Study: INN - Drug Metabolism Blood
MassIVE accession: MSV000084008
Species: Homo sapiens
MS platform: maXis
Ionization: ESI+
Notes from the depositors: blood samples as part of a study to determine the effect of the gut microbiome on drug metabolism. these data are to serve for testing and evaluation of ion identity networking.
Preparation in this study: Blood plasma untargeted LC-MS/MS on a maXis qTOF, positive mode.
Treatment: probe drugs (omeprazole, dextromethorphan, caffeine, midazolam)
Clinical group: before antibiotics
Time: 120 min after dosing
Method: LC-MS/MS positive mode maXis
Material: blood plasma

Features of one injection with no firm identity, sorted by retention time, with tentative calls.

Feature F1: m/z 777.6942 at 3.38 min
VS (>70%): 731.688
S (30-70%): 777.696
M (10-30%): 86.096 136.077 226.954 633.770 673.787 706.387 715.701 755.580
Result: Mass differences fit CH2O2 to 731.688. Fragments with one fitting formula: 86.096 C5H12N+.

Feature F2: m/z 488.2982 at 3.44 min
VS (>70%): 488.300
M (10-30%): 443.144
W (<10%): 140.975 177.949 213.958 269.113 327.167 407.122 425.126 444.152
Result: Tentative composition C26H43NNaO6+. A better scan would help confirm this.

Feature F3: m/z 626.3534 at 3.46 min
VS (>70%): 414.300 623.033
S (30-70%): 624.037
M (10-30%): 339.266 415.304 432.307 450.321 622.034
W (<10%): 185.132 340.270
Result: Ion C32H52NO11+, likely [M+H]+ of C32H51NO11; structure open. Some main peaks are unassigned, so the spectrum may be mixed.

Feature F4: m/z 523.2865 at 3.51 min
VS (>70%): 347.254 [C20H36NaO3+] 523.293 [C26H44NaO9+ precursor]
M (10-30%): 142.934 163.146 217.033 228.745 348.259 360.823 391.746 461.095
Result: Tentative composition C26H44NaO9+. A better scan would help confirm this. Estimated probability 0.79.

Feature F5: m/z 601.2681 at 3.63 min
VS (>70%): 299.142
M (10-30%): 285.132 300.142 303.136
W (<10%): 224.097 226.113 240.122 [C12H18NO4+] 301.154 526.219 [C32H32NO6+] 538.277
Result: Tentative composition C33H37N4O7+. A better scan would help confirm this. Estimated probability 0.78.

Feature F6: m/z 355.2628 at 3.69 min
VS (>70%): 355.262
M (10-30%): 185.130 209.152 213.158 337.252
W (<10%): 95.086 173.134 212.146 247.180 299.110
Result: Tentative composition C24H35O2+.

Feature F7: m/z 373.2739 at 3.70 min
VS (>70%): 355.263 [C24H35O2+]
M (10-30%): 159.116 [C12H15+] 213.166 [C16H21+] 272.178 337.253 [C24H33O+] 356.269 373.272 [C24H37O3+ precursor]
W (<10%): 246.157 254.210 338.262
Result: Ion C24H37O3+, likely [M+H]+ of C24H36O3; structure open. Likely class: Steroids and steroid derivatives. Estimated probability 0.77.

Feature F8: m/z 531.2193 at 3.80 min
VS (>70%): 531.220 [C26H36NaO10+ precursor]
S (30-70%): 355.186 [C20H28NaO4+]
W (<10%): 287.951 301.119 309.180 [C19H26NaO2+] 354.156 414.304 433.047 446.904 494.282
Result: Composition C26H36NaO10+; not identified further. A better scan would help confirm this. Estimated probability 0.95.

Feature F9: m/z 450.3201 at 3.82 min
VS (>70%): 414.299 [C26H40NO3+]
S (30-70%): 415.313
M (10-30%): 136.007 177.160 212.137 215.179 [C16H23+] 284.083 321.262 [C17H37O5+] 339.271 [C24H35O+] 446.172
Result: [M+H]+ of C26H43NO5; best candidate, uncertain: glycodeoxycholic acid, CC(CCC(=O)NCC(=O)O)C1CCC2C3CCC4CC(O)CCC4(C)C3CC(O)C12C. Likely class: Steroids and steroid derivatives. Estimated probability 0.56.
Ranked candidates for C26H43NO5 [M+H]+: glycodeoxycholic acid, CC(CCC(=O)NCC(=O)O)C1CCC2C3CCC4CC(O)CCC4(C)C3CC(O)C12C: 0.56 | Glycohyodeoxycholic acid, CC(CCC(=O)NCC(=O)O)C1CCC2C3CC(O)C4CC(O)CCC4(C)C3CCC12C: 0.03 | not listed: 0.41

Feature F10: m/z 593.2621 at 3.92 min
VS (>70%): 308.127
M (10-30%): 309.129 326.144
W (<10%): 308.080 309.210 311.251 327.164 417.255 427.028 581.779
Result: Composition C34H38N2NaO6+; not identified further. A better scan would help confirm this. Estimated probability 0.93.

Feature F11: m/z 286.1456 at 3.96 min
VS (>70%): 286.144 [C17H20NO3+ precursor]
S (30-70%): 201.056 [C12H9O3+]
W (<10%): 115.054 [C9H7+] 135.042 141.034 151.104 171.047 173.063 202.055 254.111
Result: Composition C17H20NO3+; not identified further. Likely class: Benzodioxoles. A better scan would help confirm this. Estimated probability 0.92.

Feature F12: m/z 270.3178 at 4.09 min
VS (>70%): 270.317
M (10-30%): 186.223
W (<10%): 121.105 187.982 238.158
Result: Tentative composition C18H40N+. A better scan would help confirm this.

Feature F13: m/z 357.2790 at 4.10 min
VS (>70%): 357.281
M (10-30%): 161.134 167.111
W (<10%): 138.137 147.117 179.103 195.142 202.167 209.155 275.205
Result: Composition C24H37O2+; not identified further. A better scan would help confirm this.

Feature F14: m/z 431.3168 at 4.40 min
VS (>70%): 431.316 [C27H43O4+ precursor]
S (30-70%): 395.291 [C27H39O2+]
M (10-30%): 367.301 [C26H39O+] 413.312 414.321
W (<10%): 180.080 236.176 286.066 368.309 384.733
Result: Tentative composition C27H43O4+. Estimated probability 0.62.

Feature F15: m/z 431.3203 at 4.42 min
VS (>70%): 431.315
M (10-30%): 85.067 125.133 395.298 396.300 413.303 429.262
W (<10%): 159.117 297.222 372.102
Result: Composition C27H43O4+; not identified further. A better scan would help confirm this.

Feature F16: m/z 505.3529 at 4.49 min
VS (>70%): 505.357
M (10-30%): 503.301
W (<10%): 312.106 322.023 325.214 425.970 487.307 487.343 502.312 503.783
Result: Tentative composition C28H50NaO6+. A better scan would help confirm this.

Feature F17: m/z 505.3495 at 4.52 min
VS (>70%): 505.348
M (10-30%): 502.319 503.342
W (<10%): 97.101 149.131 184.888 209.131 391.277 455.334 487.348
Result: Tentative composition C28H50NaO6+. A better scan would help confirm this.

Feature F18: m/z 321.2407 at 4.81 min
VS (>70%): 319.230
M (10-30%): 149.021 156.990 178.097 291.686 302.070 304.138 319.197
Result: Composition C20H33O3+; not identified further. A better scan would help confirm this.

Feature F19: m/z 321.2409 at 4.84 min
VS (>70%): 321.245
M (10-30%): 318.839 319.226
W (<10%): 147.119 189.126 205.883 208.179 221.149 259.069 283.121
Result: Composition C20H33O3+; not identified further. A better scan would help confirm this.

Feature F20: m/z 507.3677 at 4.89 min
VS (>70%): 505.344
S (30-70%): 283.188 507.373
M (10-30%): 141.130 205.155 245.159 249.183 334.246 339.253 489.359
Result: Tentative composition C28H52NaO6+. A better scan would help confirm this.

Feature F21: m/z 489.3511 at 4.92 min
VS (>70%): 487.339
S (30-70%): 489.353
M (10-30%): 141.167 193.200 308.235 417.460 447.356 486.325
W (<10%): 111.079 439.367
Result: Formula candidates: C25H49N2O7+, score 0.12.

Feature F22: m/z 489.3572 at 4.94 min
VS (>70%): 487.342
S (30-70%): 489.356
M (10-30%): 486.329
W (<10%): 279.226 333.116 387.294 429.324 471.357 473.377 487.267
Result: Composition C30H49O5+; not identified further. A better scan would help confirm this.

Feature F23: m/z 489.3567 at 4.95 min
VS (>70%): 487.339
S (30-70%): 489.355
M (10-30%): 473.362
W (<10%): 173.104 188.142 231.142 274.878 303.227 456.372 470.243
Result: Composition C30H49O5+; not identified further. A better scan would help confirm this.

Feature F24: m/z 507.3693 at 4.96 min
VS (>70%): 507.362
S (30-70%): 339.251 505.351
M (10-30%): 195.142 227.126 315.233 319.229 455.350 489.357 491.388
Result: Tentative composition C30H51O6+.

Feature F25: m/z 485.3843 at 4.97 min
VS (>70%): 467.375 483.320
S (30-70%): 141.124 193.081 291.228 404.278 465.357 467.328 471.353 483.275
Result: Mass differences fit H2O to 467.375.

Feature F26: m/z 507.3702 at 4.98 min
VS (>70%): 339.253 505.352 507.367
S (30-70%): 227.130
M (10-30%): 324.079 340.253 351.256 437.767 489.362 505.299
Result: Tentative composition C28H52NaO6+. A better scan would help confirm this.

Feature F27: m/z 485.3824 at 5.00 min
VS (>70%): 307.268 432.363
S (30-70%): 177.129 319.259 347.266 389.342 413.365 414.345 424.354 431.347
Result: Mass differences fit 3 H2O to 431.347.

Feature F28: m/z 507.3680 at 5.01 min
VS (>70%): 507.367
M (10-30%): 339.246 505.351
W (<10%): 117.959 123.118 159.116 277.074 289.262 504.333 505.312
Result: Tentative composition C30H51O6+. A better scan would help confirm this.

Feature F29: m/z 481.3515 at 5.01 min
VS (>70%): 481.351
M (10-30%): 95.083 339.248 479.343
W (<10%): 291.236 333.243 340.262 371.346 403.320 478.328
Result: Not annotated.

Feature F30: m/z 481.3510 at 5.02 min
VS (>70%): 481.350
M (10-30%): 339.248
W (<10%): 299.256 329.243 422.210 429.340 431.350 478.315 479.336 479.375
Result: Unassigned.

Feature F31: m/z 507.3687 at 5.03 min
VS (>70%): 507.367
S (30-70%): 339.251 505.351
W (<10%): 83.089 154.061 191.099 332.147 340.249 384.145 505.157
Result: Tentative composition C28H52NaO6+. A better scan would help confirm this.

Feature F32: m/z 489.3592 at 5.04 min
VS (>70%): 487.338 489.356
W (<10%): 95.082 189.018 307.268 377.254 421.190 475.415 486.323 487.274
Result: Composition C30H49O5+; not identified further. A better scan would help confirm this.

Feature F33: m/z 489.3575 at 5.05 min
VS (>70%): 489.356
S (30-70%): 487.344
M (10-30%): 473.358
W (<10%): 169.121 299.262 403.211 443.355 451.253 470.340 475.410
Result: Tentative composition C28H50NaO5+. This ion alone may not settle the call.

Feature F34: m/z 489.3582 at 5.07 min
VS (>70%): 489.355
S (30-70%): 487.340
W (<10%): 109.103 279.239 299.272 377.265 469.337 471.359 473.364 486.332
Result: Composition C30H49O5+; not identified further. A better scan would help confirm this.
